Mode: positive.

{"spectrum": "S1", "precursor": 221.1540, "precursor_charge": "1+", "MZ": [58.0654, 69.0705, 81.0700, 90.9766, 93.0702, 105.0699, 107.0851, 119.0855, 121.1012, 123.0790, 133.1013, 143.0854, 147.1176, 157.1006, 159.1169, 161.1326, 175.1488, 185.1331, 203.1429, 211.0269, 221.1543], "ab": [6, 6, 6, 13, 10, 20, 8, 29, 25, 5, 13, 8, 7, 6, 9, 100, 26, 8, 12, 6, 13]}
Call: Ion C14H21O2+, likely [M+H]+ of C14H20O2; structure open. Estimated probability 0.83. tR 177 s.
Peaks: 69.0705 C5H9+ | 81.0700 C6H9+ | 93.0702 C7H9+ | 105.0699 C8H9+ | 107.0851 C8H11+ | 119.0855 C9H11+ | 121.1012 C9H13+ | 133.1013 C10H13+ loss of C4H8O2 | 143.0854 C11H11+ loss of C3H10O2 | 147.1176 C11H15+ loss of C3H6O2 | 157.1006 C12H13+ loss of C2H8O2 | 159.1169 C12H15+ loss of C2H6O2 | 161.1326 C12H17+ loss of C2H4O2 | 175.1488 C13H19+ loss of CH2O2 | 185.1331 C14H17+ loss of 2 H2O | 203.1429 C14H19O+ loss of H2O | 221.1543 C14H21O2+ precursor

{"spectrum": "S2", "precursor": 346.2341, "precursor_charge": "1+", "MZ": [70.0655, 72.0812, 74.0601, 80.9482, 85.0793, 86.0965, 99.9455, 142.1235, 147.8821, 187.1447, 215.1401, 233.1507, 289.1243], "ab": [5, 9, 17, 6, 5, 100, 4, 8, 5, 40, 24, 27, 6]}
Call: [M+H]+ of C16H31N3O5; a weak lead is Thr-Leu-Ile, CCC(C)C(NC(=O)C(CC(C)C)NC(=O)C(N)C(C)O)C(=O)O or something close to it. Estimated probability 0.52. tR 165 s.
Ranked candidates for C16H31N3O5 [M+H]+: 13% Thr-Ile-Ile, CCC(C)C(NC(=O)C(NC(=O)C(N)C(C)O)C(C)CC)C(=O)O | 7% Thr-Ile-Leu, CCC(C)C(NC(=O)C(N)C(C)O)C(=O)NC(CC(C)C)C(=O)O | 5% Thr-Leu-Ile, CCC(C)C(NC(=O)C(CC(C)C)NC(=O)C(N)C(C)O)C(=O)O | 75% something else
Peaks: 70.0655 C4H8N+ | 72.0812 C4H10N+ | 74.0601 C3H8NO+ | 86.0965 C5H12N+ | 142.1235 C8H16NO+ | 187.1447 C9H19N2O2+

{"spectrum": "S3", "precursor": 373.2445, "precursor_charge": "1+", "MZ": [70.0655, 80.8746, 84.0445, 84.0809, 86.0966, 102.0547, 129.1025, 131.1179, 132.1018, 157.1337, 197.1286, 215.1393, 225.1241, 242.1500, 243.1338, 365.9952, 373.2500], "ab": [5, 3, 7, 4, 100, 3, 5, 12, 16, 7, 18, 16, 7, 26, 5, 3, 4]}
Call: [M+H]+ of C17H32N4O5; a weak lead is Gln-Leu-Ile, CCC(C)C(NC(=O)C(CC(C)C)NC(=O)C(N)CCC(N)=O)C(=O)O or something close to it. Estimated probability 0.51. tR 164 s.
Peaks: 70.0655 C4H8N+ | 84.0445 C4H6NO+ | 86.0966 C5H12N+ | 129.1025 C6H13N2O+ | 131.1179 C6H15N2O+ | 132.1018 C6H14NO2+ | 157.1337 C8H17N2O+ | 197.1286 C10H17N2O2+ | 215.1393 C10H19N2O3+ | 225.1241 C11H17N2O3+ | 242.1500 C11H20N3O3+ | 243.1338 C11H19N2O4+

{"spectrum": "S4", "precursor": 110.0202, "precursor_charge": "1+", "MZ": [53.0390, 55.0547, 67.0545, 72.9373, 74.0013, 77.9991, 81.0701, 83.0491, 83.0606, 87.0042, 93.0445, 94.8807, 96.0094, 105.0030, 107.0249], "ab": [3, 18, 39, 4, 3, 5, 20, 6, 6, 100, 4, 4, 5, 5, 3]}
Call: Likely magnesium adduct ion: MgC2H4N3O+. This scan alone may not settle the call. Estimated probability 0.90. tR 171 s.

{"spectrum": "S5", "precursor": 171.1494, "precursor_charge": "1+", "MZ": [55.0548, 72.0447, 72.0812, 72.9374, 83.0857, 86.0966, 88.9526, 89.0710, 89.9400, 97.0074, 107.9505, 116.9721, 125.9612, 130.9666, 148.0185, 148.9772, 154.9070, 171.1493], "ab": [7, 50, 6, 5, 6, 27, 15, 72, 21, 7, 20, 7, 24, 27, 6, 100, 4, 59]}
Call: Tentative composition C9H19N2O+. tR 184 s.

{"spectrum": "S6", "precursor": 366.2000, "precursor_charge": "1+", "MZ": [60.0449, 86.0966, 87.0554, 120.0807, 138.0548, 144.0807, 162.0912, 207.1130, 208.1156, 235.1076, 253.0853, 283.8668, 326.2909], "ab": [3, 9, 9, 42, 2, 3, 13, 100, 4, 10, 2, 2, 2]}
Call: Ion C18H28N3O5+, likely [M+H]+ of C18H27N3O5; structure open. Likely class: Polypeptides. Estimated probability 1.00. tR 178 s.
Ranked candidates for C18H27N3O5 [M+H]+: 20% Ser-Phe-Leu, CC(C)CC(NC(=O)C(Cc1ccccc1)NC(=O)C(N)CO)C(=O)O | 14% Ser-Phe-Ile, CCC(C)C(NC(=O)C(Cc1ccccc1)NC(=O)C(N)CO)C(=O)O | 66% something else
Peaks: 86.0966 C5H12N+ | 87.0554 C3H7N2O+ | 120.0807 C8H10N+ | 162.0912 C10H12NO+ | 207.1130 C11H15N2O2+ | 235.1076 C12H15N2O3+

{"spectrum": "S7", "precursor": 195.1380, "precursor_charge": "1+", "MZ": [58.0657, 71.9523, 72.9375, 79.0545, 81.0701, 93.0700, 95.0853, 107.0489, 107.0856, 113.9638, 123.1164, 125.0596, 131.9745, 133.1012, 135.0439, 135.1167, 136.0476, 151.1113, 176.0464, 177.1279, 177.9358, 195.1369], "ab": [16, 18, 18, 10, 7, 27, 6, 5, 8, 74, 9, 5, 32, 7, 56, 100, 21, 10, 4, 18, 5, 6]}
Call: Ion C12H19O2+, likely [M+H]+ of C12H18O2; structure open. tR 161 s.

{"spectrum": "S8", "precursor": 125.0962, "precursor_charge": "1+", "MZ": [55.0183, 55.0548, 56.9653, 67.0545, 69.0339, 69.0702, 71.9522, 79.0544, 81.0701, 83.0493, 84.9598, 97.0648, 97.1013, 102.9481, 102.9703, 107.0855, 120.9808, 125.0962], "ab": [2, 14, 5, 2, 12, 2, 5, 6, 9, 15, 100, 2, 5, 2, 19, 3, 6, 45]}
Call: Ion C8H13O+, likely [M+H]+ of C8H12O; structure open. Much of the strong signal is not assigned to this ion. tR 183 s.

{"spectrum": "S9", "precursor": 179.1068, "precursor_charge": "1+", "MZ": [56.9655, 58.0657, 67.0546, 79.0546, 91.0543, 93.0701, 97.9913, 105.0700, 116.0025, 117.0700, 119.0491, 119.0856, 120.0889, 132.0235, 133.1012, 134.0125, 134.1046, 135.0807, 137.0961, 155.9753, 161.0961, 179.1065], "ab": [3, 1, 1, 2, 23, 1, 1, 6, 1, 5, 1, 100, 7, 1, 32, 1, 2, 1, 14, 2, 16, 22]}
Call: Ion C11H15O2+, likely [M+H]+ of C11H14O2; structure open. Estimated probability 0.79. tR 163 s.
Peaks: 91.0543 C7H7+ loss of C4H8O2 | 105.0700 C8H9+ loss of C3H6O2 | 117.0700 C9H9+ loss of C2H6O2 | 119.0856 C9H11+ loss of C2H4O2 | 133.1012 C10H13+ loss of CH2O2 | 137.0961 C9H13O+ loss of C2H2O | 161.0961 C11H13O+ loss of H2O | 179.1065 C11H15O2+ precursor

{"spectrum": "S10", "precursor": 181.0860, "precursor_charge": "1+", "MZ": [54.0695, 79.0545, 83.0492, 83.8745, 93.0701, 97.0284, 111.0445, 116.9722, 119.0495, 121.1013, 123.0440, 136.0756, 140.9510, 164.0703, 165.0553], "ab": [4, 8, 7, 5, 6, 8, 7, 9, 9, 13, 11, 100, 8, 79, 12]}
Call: Tentative composition C10H13O3+. This scan alone may not settle the call. Much of the strong signal is not assigned to this ion. tR 169 s.

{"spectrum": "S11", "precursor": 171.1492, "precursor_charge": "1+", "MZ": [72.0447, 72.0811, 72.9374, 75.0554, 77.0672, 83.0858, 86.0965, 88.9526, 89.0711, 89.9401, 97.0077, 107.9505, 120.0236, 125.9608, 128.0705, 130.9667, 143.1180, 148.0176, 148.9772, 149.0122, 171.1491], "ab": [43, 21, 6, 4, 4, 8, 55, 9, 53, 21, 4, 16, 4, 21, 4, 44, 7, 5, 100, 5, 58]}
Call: Tentative composition C9H19N2O+. tR 162 s.

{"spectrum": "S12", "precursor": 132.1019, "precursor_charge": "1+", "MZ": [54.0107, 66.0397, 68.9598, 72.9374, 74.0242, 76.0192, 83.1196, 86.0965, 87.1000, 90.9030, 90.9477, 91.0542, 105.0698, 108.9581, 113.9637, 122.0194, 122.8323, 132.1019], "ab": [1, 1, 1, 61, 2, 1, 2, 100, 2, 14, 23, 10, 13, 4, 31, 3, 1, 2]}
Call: Ion C6H14NO2+, likely [M+H]+ of C6H13NO2; structure open. Much of the strong signal is not assigned to this ion. tR 167 s.

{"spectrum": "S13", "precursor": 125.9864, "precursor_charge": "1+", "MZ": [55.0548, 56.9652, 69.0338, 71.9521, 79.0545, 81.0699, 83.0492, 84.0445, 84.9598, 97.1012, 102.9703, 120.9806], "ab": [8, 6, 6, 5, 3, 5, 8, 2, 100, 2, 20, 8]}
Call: No annotation. tR 182 s.

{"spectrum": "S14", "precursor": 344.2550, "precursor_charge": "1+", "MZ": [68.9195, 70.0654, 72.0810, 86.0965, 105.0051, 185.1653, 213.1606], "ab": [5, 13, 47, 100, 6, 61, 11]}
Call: [M+H]+ of C17H33N3O4; a weak lead is Val-Leu-Ile, CCC(C)C(NC(=O)C(CC(C)C)NC(=O)C(N)C(C)C)C(=O)O or something close to it. Estimated probability 0.52. tR 168 s.
Ranked candidates for C17H33N3O4 [M+H]+: 6% Val-Ile-Ile, CCC(C)C(NC(=O)C(NC(=O)C(N)C(C)C)C(C)CC)C(=O)O | 4% Val-Ile-Leu, CCC(C)C(NC(=O)C(N)C(C)C)C(=O)NC(CC(C)C)C(=O)O | 3% Val-Leu-Ile, CCC(C)C(NC(=O)C(CC(C)C)NC(=O)C(N)C(C)C)C(=O)O | 87% something else
Peaks: 70.0654 C4H8N+ | 72.0810 C4H10N+ | 86.0965 C5H12N+ | 185.1653 C10H21N2O+ | 213.1606 C11H21N2O2+

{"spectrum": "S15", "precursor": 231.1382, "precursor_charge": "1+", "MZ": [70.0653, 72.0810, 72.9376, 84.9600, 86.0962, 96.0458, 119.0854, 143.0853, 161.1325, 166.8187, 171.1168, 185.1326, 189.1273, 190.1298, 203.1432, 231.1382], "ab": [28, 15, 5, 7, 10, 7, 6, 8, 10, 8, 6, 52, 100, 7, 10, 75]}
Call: Neutral losses: C2H2O to 189.1273, CH2O2 to 185.1326. By mass alone: 171.1168 C13H15+, 161.1325 C12H17+, 143.0853 C11H11+, 119.0854 C9H11+, 86.0962 C5H12N+, 72.0810 C4H10N+, 70.0653 C4H8N+. tR 179 s.

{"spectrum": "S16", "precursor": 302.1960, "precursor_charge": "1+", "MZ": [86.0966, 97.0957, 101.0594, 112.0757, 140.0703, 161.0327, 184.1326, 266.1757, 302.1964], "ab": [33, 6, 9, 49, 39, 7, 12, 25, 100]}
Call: Tentative composition C15H28NO5+. Estimated probability 0.72. tR 158 s.
Peaks: 86.0966 C5H12N+ | 101.0594 C5H9O2+ | 112.0757 C6H10NO+ | 140.0703 C7H10NO2+ | 184.1326 C10H18NO2+ | 266.1757 C15H24NO3+ loss of 2 H2O | 302.1964 C15H28NO5+ precursor

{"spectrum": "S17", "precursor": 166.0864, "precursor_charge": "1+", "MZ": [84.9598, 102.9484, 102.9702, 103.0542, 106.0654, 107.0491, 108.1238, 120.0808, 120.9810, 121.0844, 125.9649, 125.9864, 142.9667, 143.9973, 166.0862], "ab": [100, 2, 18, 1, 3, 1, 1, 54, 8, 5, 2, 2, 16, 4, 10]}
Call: The ion is C9H12NO2+. Much of the strong signal is not assigned to this ion. tR 183 s.

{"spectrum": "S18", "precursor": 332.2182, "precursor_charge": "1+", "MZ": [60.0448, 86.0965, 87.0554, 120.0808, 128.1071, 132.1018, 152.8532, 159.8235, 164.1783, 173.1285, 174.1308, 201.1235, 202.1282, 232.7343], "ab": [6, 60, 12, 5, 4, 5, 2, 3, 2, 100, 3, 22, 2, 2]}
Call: [M+H]+ of C15H29N3O5; a weak lead is Ser-Ile-Leu, CCC(C)C(NC(=O)C(N)CO)C(=O)NC(CC(C)C)C(=O)O or something close to it. Estimated probability 0.51. tR 165 s.
Ranked candidates for C15H29N3O5 [M+H]+: 16% Ser-Ile-Ile, CCC(C)C(NC(=O)C(NC(=O)C(N)CO)C(C)CC)C(=O)O | 10% Ser-Ile-Leu, CCC(C)C(NC(=O)C(N)CO)C(=O)NC(CC(C)C)C(=O)O | 4% Ser-Leu-Leu, CC(C)CC(NC(=O)C(CC(C)C)NC(=O)C(N)CO)C(=O)O | 4% Ser-Leu-Ile, CCC(C)C(NC(=O)C(CC(C)C)NC(=O)C(N)CO)C(=O)O | 66% something else
Peaks: 60.0448 C2H6NO+ | 86.0965 C5H12N+ | 87.0554 C3H7N2O+ | 120.0808 C8H10N+ | 132.1018 C6H14NO2+ | 173.1285 C8H17N2O2+ | 201.1235 C9H17N2O3+

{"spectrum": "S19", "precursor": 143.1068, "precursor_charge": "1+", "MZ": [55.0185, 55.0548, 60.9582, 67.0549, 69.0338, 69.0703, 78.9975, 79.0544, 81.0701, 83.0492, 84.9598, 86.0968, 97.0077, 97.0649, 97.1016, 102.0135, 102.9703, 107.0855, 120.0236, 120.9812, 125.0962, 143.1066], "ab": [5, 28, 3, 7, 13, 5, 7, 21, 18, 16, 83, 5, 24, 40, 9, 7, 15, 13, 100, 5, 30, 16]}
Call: Tentative composition C8H15O2+. Much of the strong signal is not assigned to this ion. tR 182 s.

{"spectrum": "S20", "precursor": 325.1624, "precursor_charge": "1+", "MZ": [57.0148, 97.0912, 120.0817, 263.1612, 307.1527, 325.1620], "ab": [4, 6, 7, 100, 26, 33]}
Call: Tentative composition C15H26NaO6+. Estimated probability 0.73. tR 176 s.
Peaks: 263.1612 C14H24NaO3+ loss of CH2O3 | 307.1527 C15H24NaO5+ loss of H2O | 325.1620 C15H26NaO6+ precursor

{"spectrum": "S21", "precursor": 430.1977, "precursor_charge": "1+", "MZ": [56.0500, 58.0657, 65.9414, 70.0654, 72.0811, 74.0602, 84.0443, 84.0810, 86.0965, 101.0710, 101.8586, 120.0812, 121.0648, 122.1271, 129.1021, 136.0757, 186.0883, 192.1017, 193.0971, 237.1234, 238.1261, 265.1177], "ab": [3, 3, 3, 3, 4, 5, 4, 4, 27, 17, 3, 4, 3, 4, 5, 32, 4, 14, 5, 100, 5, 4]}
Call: Likely Thr-Tyr-Phe, CC(O)C(N)C(=O)NC(Cc1ccc(O)cc1)C(=O)NC(Cc1ccccc1)C(=O)O or a close isomer (C22H27N3O6, [M+H]+). Estimated probability 0.73. tR 163 s.
Ranked candidates for C22H27N3O6 [M+H]+: 73% Thr-Tyr-Phe, CC(O)C(N)C(=O)NC(Cc1ccc(O)cc1)C(=O)NC(Cc1ccccc1)C(=O)O | 27% something else
Peaks: 74.0602 C3H8NO+ | 84.0443 C4H6NO+ | 86.0965 C5H12N+ | 101.0710 C4H9N2O+ | 120.0812 C8H10N+ | 129.1021 C6H13N2O+ | 136.0757 C8H10NO+ | 192.1017 C11H14NO2+ | 193.0971 C10H13N2O2+ | 237.1234 C12H17N2O3+ | 265.1177 C13H17N2O4+

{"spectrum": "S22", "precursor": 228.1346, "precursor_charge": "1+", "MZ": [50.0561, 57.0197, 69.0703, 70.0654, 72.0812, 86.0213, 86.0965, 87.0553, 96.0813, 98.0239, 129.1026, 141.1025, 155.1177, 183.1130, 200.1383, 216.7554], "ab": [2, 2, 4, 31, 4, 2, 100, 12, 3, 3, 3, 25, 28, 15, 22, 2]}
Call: Tentative composition C10H18N3O3+. This ion alone may not settle the call. Estimated probability 0.73. tR 157 s.
Peaks: 69.0703 C5H9+ | 70.0654 C4H8N+ | 86.0965 C5H12N+ | 87.0553 C3H7N2O+ | 141.1025 C7H13N2O+ loss of C3H5NO2 | 155.1177 C8H15N2O+ loss of C2H3NO2 | 183.1130 C9H15N2O2+ loss of CH3NO | 200.1383 C9H18N3O2+ loss of CO

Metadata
Species: Rattus
Instrument: Q Exactive
Preparation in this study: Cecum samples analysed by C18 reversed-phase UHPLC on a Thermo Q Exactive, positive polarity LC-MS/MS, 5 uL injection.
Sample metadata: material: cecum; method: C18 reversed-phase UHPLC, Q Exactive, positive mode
Dataset: SEED - Rat Cecum
MassIVE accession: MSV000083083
